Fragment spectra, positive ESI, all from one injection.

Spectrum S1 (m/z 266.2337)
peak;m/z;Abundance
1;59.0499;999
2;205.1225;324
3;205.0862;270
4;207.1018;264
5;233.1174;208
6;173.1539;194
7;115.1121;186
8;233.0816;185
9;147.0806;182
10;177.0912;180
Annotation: C13H32NO4+; most likely C13H28O4 as [M+NH4]+. No structure assigned. tR 500 s.

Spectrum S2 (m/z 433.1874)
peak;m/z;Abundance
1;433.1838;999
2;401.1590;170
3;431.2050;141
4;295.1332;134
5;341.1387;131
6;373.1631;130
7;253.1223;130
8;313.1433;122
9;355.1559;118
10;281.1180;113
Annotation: [M+H]+ of C23H28O8; best candidate, uncertain: Salvinorin A, COC(=O)C1CC(OC(C)=O)C(=O)C2C1(C)CCC1C(=O)OC(c3ccoc3)CC12C. (p = 0.61). tR 481 s.
Possible structures for C23H28O8 [M+H]+ (probability): Salvinorin A, COC(=O)C1CC(OC(C)=O)C(=O)C2C1(C)CCC1C(=O)OC(c3ccoc3)CC12C 0.61; COC(=O)C1CC(OC(C)=O)C(=O)C2C1(C)CCC1C(=O)OC(c3ccco3)CC12C 0.06; COCC1OC(=O)C2=COC3C(=O)C4C5CCC(=O)C5(C)CC(OC(C)=O)C4C1(C)C23 0.04; C=C(C)C1CC=C2C(=O)OC(CC(C)(O)C=C3C=C(C=O)C(OC)(C1)O3)C2OC(C)=O (in silico) 0.03; none of these 0.26
Peak formulas, by exact mass: m/z 433.1838 precursor; m/z 401.1590 C22H25O7+; m/z 373.1631 C21H25O6+; m/z 355.1559 C21H23O5+; m/z 341.1387 C20H21O5+; m/z 313.1433 C19H21O4+; m/z 295.1332 C19H19O3+; m/z 281.1180 C18H17O3+; m/z 253.1223 C17H17O2+

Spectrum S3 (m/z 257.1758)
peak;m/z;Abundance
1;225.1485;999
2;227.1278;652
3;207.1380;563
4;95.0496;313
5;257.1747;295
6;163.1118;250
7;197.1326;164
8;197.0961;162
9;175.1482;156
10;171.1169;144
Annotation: C14H25O4+; most likely C14H24O4 as [M+H]+. No structure assigned. (p = 0.86). tR 504 s.
Peak formulas, by exact mass: m/z 257.1747 precursor; m/z 227.1278 C12H19O4+; m/z 225.1485 C13H21O3+; m/z 207.1380 C13H19O2+; m/z 175.1482 C13H19+; m/z 171.1169 C13H15+; m/z 163.1118 C11H15O+; m/z 95.0496 C6H7O+

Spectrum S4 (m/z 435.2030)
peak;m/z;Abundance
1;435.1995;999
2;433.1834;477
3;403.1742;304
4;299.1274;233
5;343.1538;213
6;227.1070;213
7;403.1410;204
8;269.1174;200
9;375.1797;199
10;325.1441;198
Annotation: Best ion formula, uncertain: C23H31O8+. (p = 0.68). tR 493 s.
Peak formulas, by exact mass: m/z 435.1995 precursor; m/z 403.1742 C22H27O7+; m/z 375.1797 C21H27O6+; m/z 343.1538 C20H23O5+; m/z 325.1441 C20H21O4+; m/z 299.1274 C18H19O4+; m/z 269.1174 C17H17O3+; m/z 227.1070 C15H15O2+

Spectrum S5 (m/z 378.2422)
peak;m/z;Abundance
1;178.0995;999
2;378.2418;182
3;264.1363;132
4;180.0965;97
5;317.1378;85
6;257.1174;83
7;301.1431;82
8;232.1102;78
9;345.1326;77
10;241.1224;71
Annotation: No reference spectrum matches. Candidate ion formulas, none certain: C18H37NO5P+ (35% of fragment height). tR 500 s.

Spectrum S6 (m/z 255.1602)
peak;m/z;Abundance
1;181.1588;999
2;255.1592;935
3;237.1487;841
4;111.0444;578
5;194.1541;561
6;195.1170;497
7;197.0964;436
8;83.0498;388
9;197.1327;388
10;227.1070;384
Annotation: C14H23O4+; most likely C14H22O4 as [M+H]+. No structure assigned. (p = 0.88). tR 514 s.
Peak formulas, by exact mass: m/z 255.1592 precursor; m/z 237.1487 C14H21O3+; m/z 181.1588 C12H21O+; m/z 111.0444 C6H7O2+; m/z 83.0498 C5H7O+

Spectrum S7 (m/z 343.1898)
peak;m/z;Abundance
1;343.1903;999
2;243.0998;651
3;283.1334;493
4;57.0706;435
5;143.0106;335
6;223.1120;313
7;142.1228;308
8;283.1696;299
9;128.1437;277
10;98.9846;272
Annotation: Likely calcium adduct ion: CaC13H32N2O4Na+. (p = 0.55). tR 501 s.

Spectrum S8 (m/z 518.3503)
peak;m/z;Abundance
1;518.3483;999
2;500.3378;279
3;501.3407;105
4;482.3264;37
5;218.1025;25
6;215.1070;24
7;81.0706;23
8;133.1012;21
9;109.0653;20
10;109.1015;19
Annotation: Best ion formula, uncertain: C30H48NO6+. (p = 0.81). tR 508 s.
Peak formulas, by exact mass: m/z 518.3483 precursor; m/z 500.3378 C30H46NO5+; m/z 482.3264 C30H44NO4+; m/z 218.1025 C9H16NO5+; m/z 215.1070 C14H15O2+; m/z 133.1012 C10H13+; m/z 109.1015 C8H13+; m/z 109.0653 C7H9O+; m/z 81.0706 C6H9+

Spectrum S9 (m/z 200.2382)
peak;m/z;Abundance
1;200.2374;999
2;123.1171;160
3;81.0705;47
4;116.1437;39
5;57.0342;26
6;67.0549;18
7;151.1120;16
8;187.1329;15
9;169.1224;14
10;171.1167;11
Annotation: Best ion formula, uncertain: C13H30N+. tR 511 s.

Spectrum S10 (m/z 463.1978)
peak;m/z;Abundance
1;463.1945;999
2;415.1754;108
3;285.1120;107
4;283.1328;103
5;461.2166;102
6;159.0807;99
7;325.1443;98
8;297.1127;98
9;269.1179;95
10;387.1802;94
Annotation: Best ion formula, uncertain: C24H31O9+. (p = 0.54). tR 483 s.
Peak formulas, by exact mass: m/z 463.1945 precursor; m/z 415.1754 C23H27O7+; m/z 387.1802 C22H27O6+; m/z 325.1443 C20H21O4+; m/z 297.1127 C18H17O4+; m/z 285.1120 C17H17O4+; m/z 283.1328 C18H19O3+; m/z 269.1179 C17H17O3+; m/z 159.0807 C11H11O+

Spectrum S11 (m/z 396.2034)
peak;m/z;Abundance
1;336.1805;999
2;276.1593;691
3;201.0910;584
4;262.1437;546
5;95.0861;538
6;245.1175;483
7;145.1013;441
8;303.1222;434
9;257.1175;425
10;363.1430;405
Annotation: Best ion formula, uncertain: C20H30NO7+. Another ion of the same compound would help confirm this. (p = 0.69). tR 478 s.
Peak formulas, by exact mass: m/z 336.1805 C18H26NO5+; m/z 303.1222 C17H19O5+; m/z 276.1593 C16H22NO3+; m/z 262.1437 C15H20NO3+; m/z 245.1175 C15H17O3+; m/z 201.0910 C13H13O2+; m/z 145.1013 C11H13+; m/z 95.0861 C7H11+

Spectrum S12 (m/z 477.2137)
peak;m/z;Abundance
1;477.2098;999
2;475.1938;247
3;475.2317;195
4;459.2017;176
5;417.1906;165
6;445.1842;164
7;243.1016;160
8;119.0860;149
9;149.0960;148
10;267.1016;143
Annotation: Best ion formula, uncertain: C25H33O9+. (p = 0.80). tR 494 s.
Peak formulas, by exact mass: m/z 477.2098 precursor; m/z 459.2017 C25H31O8+; m/z 445.1842 C24H29O8+; m/z 417.1906 C23H29O7+; m/z 267.1016 C17H15O3+; m/z 243.1016 C15H15O3+; m/z 149.0960 C10H13O+; m/z 119.0860 C9H11+

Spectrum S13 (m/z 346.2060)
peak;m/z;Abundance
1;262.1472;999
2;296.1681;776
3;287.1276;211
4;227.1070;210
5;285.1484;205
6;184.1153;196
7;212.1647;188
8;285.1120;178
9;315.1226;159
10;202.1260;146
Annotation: Best ion formula, uncertain: C17H32NO4S+. tR 477 s.

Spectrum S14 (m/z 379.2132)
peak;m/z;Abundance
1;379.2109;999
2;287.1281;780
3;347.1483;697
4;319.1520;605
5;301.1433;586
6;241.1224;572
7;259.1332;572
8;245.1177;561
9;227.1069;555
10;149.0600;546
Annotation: Best ion formula, uncertain: C21H31O6+. (p = 0.64). tR 510 s.
Peak formulas, by exact mass: m/z 379.2109 precursor; m/z 301.1433 C18H21O4+; m/z 259.1332 C16H19O3+; m/z 245.1177 C15H17O3+; m/z 149.0600 C9H9O2+

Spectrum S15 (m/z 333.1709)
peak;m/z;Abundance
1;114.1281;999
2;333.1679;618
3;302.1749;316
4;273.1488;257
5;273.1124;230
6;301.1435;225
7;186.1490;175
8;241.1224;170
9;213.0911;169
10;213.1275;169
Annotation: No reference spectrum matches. No confident formula. Mass differences fit CH4O to 301.1435, C2H4O2 to 273.1488. By mass alone: 114.1281 C7H16N+. tR 497 s.

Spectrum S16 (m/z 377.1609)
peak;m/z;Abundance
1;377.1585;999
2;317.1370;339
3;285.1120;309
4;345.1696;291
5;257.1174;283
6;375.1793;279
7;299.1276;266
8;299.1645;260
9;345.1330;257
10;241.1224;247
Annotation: C20H25O7+; most likely C20H24O7 as [M+H]+. No structure assigned. (p = 0.86). tR 495 s.
Peak formulas, by exact mass: m/z 377.1585 precursor; m/z 345.1330 C19H21O6+; m/z 299.1645 C19H23O3+; m/z 299.1276 C18H19O4+; m/z 285.1120 C17H17O4+; m/z 257.1174 C16H17O3+; m/z 241.1224 C16H17O2+

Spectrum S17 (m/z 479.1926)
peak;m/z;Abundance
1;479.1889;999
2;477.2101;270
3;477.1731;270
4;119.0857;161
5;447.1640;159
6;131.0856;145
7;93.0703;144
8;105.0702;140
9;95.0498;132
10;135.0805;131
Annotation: Best ion formula, uncertain: C24H31O10+. (p = 0.79). tR 475 s.
Possible structures for C24H30O10 [M+H]+ (probability): CC(=O)OC1CC(O)C(C)=CC2OC(=O)C3(C)OC23C(OC(C)=O)C2C(C)(O)C(=O)C=CC12C 0.10; none of these 0.90
Peak formulas, by exact mass: m/z 479.1889 precursor; m/z 447.1640 C23H27O9+; m/z 135.0805 C9H11O+; m/z 131.0856 C10H11+; m/z 119.0857 C9H11+; m/z 105.0702 C8H9+; m/z 95.0498 C6H7O+; m/z 93.0703 C7H9+

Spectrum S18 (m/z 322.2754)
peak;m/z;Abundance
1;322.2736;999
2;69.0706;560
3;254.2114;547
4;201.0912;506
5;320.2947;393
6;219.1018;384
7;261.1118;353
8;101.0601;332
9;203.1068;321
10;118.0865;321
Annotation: Best ion formula, uncertain: C20H36NO2+. tR 478 s.

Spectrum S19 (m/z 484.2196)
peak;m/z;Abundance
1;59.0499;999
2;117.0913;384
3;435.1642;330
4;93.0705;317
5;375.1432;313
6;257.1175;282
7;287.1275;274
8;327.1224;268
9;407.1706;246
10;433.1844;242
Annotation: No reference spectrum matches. Candidate ion formulas, none certain: C23H34NO10+ (91% of fragment height). The first would be C23H30O10 as [M+NH4]+. If C23H34NO10+: peaks explained: 435.1642 C22H27O9+, 407.1706 C21H27O8+, 375.1432 C20H23O7+, 287.1275 C17H19O4+, 257.1175 C16H17O3+, 117.0913 C6H13O2+, 93.0705 C7H9+, 59.0499 C3H7O+. tR 481 s.

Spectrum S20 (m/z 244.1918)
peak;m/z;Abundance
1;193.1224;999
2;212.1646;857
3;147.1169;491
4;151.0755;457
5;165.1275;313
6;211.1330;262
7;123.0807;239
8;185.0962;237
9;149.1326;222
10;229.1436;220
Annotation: Composition C13H26NO3+; not identified further. tR 496 s.

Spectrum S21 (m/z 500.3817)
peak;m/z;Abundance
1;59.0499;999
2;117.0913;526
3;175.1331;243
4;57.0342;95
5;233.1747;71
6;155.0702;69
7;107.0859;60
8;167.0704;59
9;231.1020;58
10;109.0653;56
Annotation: Likely PPG (8), CC(O)COC(C)COC(C)COC(C)COC(C)COC(C)COC(C)COC(C)CO (C24H50O9, [M+NH4]+). (p = 0.83). tR 479 s.
Possible structures for C24H50O9 [M+NH4]+ (probability): PPG (8), CC(O)COC(C)COC(C)COC(C)COC(C)COC(C)COC(C)COC(C)CO 0.83; none of these 0.17
Peak formulas, by exact mass: m/z 233.1747 C12H25O4+; m/z 175.1331 C9H19O3+; m/z 167.0704 C9H11O3+; m/z 155.0702 C8H11O3+; m/z 117.0913 C6H13O2+; m/z 109.0653 C7H9O+; m/z 107.0859 C8H11+; m/z 59.0499 C3H7O+; m/z 57.0342 C3H5O+

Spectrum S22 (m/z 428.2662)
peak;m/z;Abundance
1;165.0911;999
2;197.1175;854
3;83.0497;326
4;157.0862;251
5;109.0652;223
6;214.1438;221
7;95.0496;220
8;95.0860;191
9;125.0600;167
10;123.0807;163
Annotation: C22H38NO7+; most likely C22H37NO7 as [M+H]+. No structure assigned. (p = 0.87). tR 512 s.
Peak formulas, by exact mass: m/z 214.1438 C11H20NO3+; m/z 197.1175 C11H17O3+; m/z 165.0911 C10H13O2+; m/z 157.0862 C8H13O3+; m/z 125.0600 C7H9O2+; m/z 123.0807 C8H11O+; m/z 109.0652 C7H9O+; m/z 95.0860 C7H11+; m/z 95.0496 C6H7O+; m/z 83.0497 C5H7O+

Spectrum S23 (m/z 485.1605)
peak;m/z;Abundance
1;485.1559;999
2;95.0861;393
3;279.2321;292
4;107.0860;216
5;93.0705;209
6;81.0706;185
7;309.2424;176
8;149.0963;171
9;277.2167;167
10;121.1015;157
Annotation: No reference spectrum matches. No confident formula. By mass alone: 121.1015 C9H13+, 107.0860 C8H11+, 95.0861 C7H11+, 93.0705 C7H9+, 81.0706 C6H9+. tR 507 s.

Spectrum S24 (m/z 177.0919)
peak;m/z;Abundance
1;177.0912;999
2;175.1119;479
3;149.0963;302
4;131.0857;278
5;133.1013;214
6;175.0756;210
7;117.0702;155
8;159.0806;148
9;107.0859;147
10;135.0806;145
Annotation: Composition C11H13O2+; not identified further. (p = 0.99). tR 483 s.
Peak formulas, by exact mass: m/z 177.0912 precursor; m/z 159.0806 C11H11O+; m/z 149.0963 C10H13O+; m/z 135.0806 C9H11O+; m/z 133.1013 C10H13+; m/z 131.0857 C10H11+; m/z 117.0702 C9H9+; m/z 107.0859 C8H11+

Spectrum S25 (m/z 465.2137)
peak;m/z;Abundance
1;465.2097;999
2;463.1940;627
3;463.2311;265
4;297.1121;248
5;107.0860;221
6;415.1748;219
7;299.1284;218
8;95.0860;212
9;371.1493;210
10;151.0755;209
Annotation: Best ion formula, uncertain: C24H33O9+. (p = 0.54). tR 495 s.
Possible structures for C24H32O9 [M+H]+ (probability): CCCC(=O)OC1C(=O)OC2CC3C(C)=CC(=O)C(O)C3(C)C3C4(O)OCC23C1C(C)C4O 0.13; none of these 0.87
Peak formulas, by exact mass: m/z 465.2097 precursor; m/z 415.1748 C23H27O7+; m/z 371.1493 C21H23O6+; m/z 299.1284 C18H19O4+; m/z 151.0755 C9H11O2+; m/z 107.0860 C8H11+; m/z 95.0860 C7H11+

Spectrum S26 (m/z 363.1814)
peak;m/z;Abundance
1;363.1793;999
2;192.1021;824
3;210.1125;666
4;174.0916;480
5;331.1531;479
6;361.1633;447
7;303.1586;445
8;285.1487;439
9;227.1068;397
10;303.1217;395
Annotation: C20H27O6+; most likely C20H26O6 as [M+H]+. No structure assigned. (p = 0.98). tR 491 s.
Possible structures for C20H26O6 [M+H]+ (probability): Scabrolide C, C=C(C)C1CC(=O)CC2OC(C)(CC2=O)CC2C=C(C(=O)O2)C(OC)C1 0.19; none of these 0.81
Peak formulas, by exact mass: m/z 363.1793 precursor; m/z 331.1531 C19H23O5+; m/z 303.1586 C18H23O4+; m/z 303.1217 C17H19O5+; m/z 285.1487 C18H21O3+; m/z 227.1068 C15H15O2+

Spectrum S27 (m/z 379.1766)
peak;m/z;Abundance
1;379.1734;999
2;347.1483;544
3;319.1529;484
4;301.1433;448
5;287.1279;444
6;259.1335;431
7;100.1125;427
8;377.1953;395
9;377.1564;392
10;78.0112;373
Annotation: C20H27O7+; most likely C20H26O7 as [M+H]+. No structure assigned. (p = 0.83). tR 493 s.
Possible structures for C20H26O7 [M+H]+ (probability): COC(=O)CC1OC(=O)C=C2C3(C)CCCC(C)(C(C)=O)C3C(O)C3OC213 0.08; COC1C2OC(=O)C(C2C(C)C)C2C3OC3C3(CC(C(C)=O)C(=O)O3)C12C (in silico) 0.05; C=C(C)C1CC(=O)CC2OC(C)(CC2=O)CC2OC(=O)C3(OC23)C(OC)C1 (in silico) 0.04; none of these 0.83
Peak formulas, by exact mass: m/z 379.1734 precursor; m/z 347.1483 C19H23O6+; m/z 319.1529 C18H23O5+; m/z 301.1433 C18H21O4+; m/z 287.1279 C17H19O4+; m/z 259.1335 C16H19O3+

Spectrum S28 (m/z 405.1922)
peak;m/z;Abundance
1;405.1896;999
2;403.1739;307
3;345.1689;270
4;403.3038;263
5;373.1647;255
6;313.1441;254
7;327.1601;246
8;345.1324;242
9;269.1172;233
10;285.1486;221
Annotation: C22H29O7+; most likely C22H28O7 as [M+H]+. No structure assigned. (p = 0.94). tR 486 s.
Peak formulas, by exact mass: m/z 405.1896 precursor; m/z 373.1647 C21H25O6+; m/z 345.1689 C20H25O5+; m/z 345.1324 C19H21O6+; m/z 327.1601 C20H23O4+; m/z 313.1441 C19H21O4+; m/z 285.1486 C18H21O3+; m/z 269.1172 C17H17O3+

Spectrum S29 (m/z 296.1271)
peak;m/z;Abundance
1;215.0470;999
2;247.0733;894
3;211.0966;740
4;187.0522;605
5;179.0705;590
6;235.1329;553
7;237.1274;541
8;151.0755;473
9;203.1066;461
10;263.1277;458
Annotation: Best ion formula, uncertain: C12H23ClNO5+. (p = 0.84). tR 499 s.
Peak formulas, by exact mass: m/z 247.0733 C11H16ClO4+; m/z 215.0470 C10H12ClO3+; m/z 187.0522 C9H12ClO2+; m/z 151.0755 C9H11O2+

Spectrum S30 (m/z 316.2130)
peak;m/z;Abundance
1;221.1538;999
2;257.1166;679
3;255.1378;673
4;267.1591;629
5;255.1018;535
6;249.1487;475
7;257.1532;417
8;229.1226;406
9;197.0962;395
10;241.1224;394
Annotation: C16H30NO5+; most likely C16H26O5 as [M+NH4]+. No structure assigned. Much of the strong signal is not assigned to this ion. tR 480 s.

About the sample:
Listed for the study as a whole: Synechococcus, environmental samples
Instrument: Q Exactive HF-X
Preparation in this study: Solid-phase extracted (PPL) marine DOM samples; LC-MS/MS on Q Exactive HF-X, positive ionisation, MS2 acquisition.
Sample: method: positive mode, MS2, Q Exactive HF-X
Dataset: DOM Interlab-LCMS 2021 - lab 18
Keywords: DOM, Interlab LCMS
Repository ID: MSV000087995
